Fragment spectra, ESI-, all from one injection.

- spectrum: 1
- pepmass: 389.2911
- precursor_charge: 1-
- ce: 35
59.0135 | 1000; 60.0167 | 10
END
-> Tentative composition C21H41O6-. Confidence 0.82. It comes off at 82 s.
Assigned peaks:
- 59.0135 C2H3O2-

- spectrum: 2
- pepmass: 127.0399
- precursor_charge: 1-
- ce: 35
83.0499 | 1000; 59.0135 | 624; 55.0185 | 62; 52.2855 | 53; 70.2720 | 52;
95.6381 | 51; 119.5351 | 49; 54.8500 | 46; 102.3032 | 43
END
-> Tentative composition C6H7O3-. Confidence 0.62. It comes off at 83 s.
Assigned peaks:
- 55.0185 C3H3O- (C3H4O2 lost)
- 59.0135 C2H3O2- (C4H4O lost)
- 83.0499 C5H7O- (CO2 lost)

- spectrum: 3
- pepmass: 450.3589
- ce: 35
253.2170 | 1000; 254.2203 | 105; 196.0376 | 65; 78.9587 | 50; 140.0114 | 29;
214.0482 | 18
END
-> Composition C27H48NO4-; not identified further. This scan alone may not settle the call. Confidence 0.94. The spectrum may be mixed. It comes off at 83 s.
Assigned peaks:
- 253.2170 C16H29O2-

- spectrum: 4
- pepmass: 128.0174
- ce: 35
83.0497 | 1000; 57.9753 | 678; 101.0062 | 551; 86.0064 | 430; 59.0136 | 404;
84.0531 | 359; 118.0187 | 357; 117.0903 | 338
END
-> Tentative composition C5H6NOS-. This scan alone may not settle the call. Much of the strong signal is not assigned to this ion. It comes off at 84 s.

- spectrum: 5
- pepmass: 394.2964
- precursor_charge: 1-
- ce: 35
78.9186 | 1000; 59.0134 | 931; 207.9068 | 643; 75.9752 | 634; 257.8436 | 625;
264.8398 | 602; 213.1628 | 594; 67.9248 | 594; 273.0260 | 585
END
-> Tentative composition C23H40NO4-. Much of the strong signal is not assigned to this ion. It comes off at 84 s.

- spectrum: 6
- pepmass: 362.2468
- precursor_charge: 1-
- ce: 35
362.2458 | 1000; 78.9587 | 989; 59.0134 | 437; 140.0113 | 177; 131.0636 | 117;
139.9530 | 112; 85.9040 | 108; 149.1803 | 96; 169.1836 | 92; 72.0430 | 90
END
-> Composition C18H37NO4P-; not identified further. This scan alone may not settle the call. Confidence 0.93. It comes off at 84 s.
Assigned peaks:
- 78.9587 O3P-
- 140.0113 C2H7NO4P-
- 362.2458 precursor

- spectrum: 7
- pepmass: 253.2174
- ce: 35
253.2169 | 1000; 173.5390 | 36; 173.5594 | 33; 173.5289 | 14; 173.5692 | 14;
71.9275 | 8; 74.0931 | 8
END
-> Tentative composition C16H29O2-. This scan alone may not settle the call. It comes off at 85 s.

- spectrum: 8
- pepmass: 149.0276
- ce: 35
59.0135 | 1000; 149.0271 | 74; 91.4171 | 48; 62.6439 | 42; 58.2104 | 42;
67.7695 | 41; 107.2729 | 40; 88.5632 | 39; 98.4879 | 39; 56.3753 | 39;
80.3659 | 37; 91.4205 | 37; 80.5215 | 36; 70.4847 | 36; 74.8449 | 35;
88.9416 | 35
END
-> Likely formula C5H10O3S ([M-H]-, ion C5H9O3S-). This scan alone may not settle the call. Confidence 0.84. It comes off at 85 s.
Assigned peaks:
- 59.0135 C2H3O2- (C3H6OS lost)
- 149.0271 precursor

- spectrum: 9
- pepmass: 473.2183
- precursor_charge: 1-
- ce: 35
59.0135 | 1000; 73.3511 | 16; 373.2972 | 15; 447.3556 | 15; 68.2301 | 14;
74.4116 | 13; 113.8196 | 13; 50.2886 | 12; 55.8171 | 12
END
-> Tentative composition C26H33O8-. Confidence 0.54. It comes off at 85 s.
Assigned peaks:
- 59.0135 C2H3O2-

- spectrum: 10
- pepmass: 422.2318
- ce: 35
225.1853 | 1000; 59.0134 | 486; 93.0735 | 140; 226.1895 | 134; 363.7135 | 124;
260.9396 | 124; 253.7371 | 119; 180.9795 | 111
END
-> Tentatively the lipid LPE 14:1 (C19H38NO7P, [M-H]-). Confidence 0.55. The spectrum may be mixed. It comes off at 86 s.
Assigned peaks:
- 59.0134 C2H3O2-
- 225.1853 C14H25O2-

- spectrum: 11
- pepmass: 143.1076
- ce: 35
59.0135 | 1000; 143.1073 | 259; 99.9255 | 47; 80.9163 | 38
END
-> Likely formula C8H16O2 ([M-H]-, ion C8H15O2-). Confidence 0.79. It comes off at 86 s.
Candidates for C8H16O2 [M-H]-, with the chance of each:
- Hexyl acetate, CCCCCCOC(C)=O 9%
- octanoate, CCCCCCCC(=O)O 9%
- none of these 82%
Assigned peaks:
- 59.0135 C2H3O2- (C6H12 lost)
- 143.1073 precursor

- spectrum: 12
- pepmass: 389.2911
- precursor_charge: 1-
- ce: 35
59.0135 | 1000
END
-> Composition C21H41O6-; not identified further. This scan alone may not settle the call. Confidence 0.96. It comes off at 88 s.
Assigned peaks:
- 59.0135 C2H3O2-

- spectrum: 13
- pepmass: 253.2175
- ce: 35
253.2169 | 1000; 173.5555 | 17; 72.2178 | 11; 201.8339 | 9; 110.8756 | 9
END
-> Tentative composition C16H29O2-. This scan alone may not settle the call. It comes off at 90 s.

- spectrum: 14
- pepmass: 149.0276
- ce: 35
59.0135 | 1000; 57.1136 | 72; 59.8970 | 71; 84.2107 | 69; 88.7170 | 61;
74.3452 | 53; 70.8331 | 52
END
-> Likely formula C5H10O3S ([M-H]-, ion C5H9O3S-). This scan alone may not settle the call. Confidence 0.83. It comes off at 90 s.
Assigned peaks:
- 59.0135 C2H3O2- (C3H6OS lost)

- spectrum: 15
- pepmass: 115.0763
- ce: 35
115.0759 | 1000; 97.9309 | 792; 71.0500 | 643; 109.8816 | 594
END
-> Tentative composition C6H11O2-. This scan alone may not settle the call. It comes off at 91 s.

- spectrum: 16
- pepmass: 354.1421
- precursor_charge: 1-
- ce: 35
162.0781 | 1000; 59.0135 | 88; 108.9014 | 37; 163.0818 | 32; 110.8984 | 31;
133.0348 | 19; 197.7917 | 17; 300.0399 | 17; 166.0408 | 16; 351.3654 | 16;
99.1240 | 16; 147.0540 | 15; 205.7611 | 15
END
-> Likely formula C12H17N5O4 ([M+CH3COO]-, ion C14H20N5O6-). Confidence 0.75. It comes off at 91 s.
Candidates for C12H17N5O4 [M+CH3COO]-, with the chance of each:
- N6,N6-Dimethyladenosine, CN(C)c1ncnc2c1ncn2C1OC(CO)C(O)C1O 18%
- n6-ethyladenosine, CCNc1ncnc2c1ncn2C1OC(CO)C(O)C1O 4%
- none of these 78%
Assigned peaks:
- 59.0135 C2H3O2-
- 162.0781 C7H8N5-

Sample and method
Organism or sample type: Vibrio cholerae
Acquired on: Thermo Fusion Orbitrap
Strain: N16961 background
Method: hilic neg
Material: bacterial cells
Study: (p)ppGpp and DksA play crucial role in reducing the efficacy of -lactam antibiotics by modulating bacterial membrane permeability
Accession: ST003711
